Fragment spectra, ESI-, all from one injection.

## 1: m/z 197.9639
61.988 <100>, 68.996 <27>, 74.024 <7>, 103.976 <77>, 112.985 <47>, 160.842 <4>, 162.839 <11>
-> Probably not a sample metabolite as such: salt cluster ion, C2NO5F3Na-. Estimated probability 0.97. Collision energy 25.

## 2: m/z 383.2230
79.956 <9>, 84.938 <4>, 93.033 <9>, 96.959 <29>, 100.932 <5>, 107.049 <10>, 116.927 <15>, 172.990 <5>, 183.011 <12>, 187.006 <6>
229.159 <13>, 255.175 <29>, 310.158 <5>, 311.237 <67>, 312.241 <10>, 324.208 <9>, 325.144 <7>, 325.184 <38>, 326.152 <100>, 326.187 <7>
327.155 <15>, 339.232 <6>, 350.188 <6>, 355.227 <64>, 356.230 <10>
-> Best ion formula, uncertain: C24H31O4-. Estimated probability 0.85. Collision energy 50.
Peaks: 355.227 C23H31O3- loss of CO | 339.232 C23H31O2- loss of CO2 | 326.152 C20H22O4-• | 325.144 C20H21O4- loss of C4H10 | 311.237 C22H31O- loss of C2O3 | 255.175 C18H23O- loss of C6H8O3 | 229.159 C16H21O- loss of C8H10O3
Possible structures for C24H32O4 [M-H]- (probability): Etynodiol diacetate, C#CC1(OC(C)=O)CCC2C3CCC4=CC(OC(C)=O)CCC4C3CCC21C, p=6% | Resibufogenin, CC12CCC(O)CC1CCC1C2CCC2(C)C(c3ccc(=O)oc3)CC3OC312, p=4% | not listed, p=90%

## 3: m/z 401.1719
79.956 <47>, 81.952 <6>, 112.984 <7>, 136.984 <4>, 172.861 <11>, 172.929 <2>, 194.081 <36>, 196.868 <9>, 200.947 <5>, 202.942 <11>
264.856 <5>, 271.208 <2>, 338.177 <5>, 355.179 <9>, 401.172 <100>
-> Best ion formula, uncertain: C21H25N2O6-. Collision energy 30.

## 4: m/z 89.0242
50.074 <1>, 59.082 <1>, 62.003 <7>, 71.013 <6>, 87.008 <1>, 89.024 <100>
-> Ion C3H5O3-, likely [M-H]- of C3H6O3; structure open. Collision energy 25.

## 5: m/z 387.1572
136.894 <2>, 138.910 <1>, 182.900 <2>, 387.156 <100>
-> Composition C20H23N2O6-; not identified further. This scan alone may not settle the call. Collision energy 20.

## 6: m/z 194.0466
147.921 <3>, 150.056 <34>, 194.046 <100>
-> [M-H]- of C9H9NO4; best candidate, uncertain: Salicyluric acid, O=C(O)CNC(=O)c1ccccc1O. Estimated probability 0.56. Collision energy 10.
Peaks: 194.046 C9H8NO4- precursor | 150.056 C8H8NO2- loss of CO2
Possible structures for C9H9NO4 [M-H]- (probability): Salicyluric acid, O=C(O)CNC(=O)c1ccccc1O, p=56% | not listed, p=44%

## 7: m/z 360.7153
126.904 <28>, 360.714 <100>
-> Reads as inorganic or metal-containing ion. This scan alone may not settle the call. Estimated probability 0.77. Collision energy 30.

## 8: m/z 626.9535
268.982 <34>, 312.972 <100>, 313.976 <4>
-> Reads as inorganic or metal-containing ion. Estimated probability 0.80. Collision energy 10.

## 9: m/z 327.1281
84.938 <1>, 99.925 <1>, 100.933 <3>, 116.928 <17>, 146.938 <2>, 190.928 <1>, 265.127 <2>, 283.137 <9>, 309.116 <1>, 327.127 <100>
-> Probably not a sample metabolite as such: iron adduct ion, FeC15H27O4-. Estimated probability 0.77. Collision energy 20.

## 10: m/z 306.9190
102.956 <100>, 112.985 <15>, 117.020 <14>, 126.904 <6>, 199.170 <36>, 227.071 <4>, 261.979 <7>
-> Reads as inorganic or metal-containing ion. Estimated probability 0.80. Collision energy 25.

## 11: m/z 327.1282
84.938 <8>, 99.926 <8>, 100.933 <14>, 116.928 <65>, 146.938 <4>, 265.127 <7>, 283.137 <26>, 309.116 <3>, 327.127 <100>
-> Probably not a sample metabolite as such: iron adduct ion, FeC15H27O4-. Estimated probability 0.77. Collision energy 25.

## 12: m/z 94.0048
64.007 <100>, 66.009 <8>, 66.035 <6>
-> Ion C3N3O-, likely [M-H]- of C3HN3O; structure open. Collision energy 40.

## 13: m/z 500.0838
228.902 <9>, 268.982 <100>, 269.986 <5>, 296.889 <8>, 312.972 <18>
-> Reads as inorganic or metal-containing ion. Estimated probability 0.80. Collision energy 20.

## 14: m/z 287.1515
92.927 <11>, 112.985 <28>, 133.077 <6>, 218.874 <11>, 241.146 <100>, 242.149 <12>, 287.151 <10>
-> Losses from the precursor: CH2O2 to 241.146. Tentative formulas, best first: C14H23O6- 0.50; C15H19N4O2- 0.09. Collision energy 10.

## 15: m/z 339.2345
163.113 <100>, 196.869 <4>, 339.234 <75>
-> [M-H]- of C23H32O2; best candidate, uncertain: 2,2`-Methylenebis(6-tert-butyl-p-cresol), Cc1cc(Cc2cc(C)cc(C(C)(C)C)c2O)c(O)c(C(C)(C)C)c1. Likely class: Benzene and substituted derivatives. Estimated probability 0.56. Collision energy 30.
Peaks: 339.234 C23H31O2- precursor | 163.113 C11H15O- loss of C12H16O
Possible structures for C23H32O2 [M-H]- (probability): 2,2`-Methylenebis(6-tert-butyl-p-cresol), Cc1cc(Cc2cc(C)cc(C(C)(C)C)c2O)c(O)c(C(C)(C)C)c1, p=56% | Cc1cc(O)c(C(C)(C)C)cc1Cc1cc(C(C)(C)C)c(O)cc1C, p=8% | Cc1ccc(Cc2ccc(C)c(C(C)(C)C)c2O)c(O)c1C(C)(C)C, p=5% | not listed, p=31%

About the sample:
Species named by the depositors: Homo sapiens
Title: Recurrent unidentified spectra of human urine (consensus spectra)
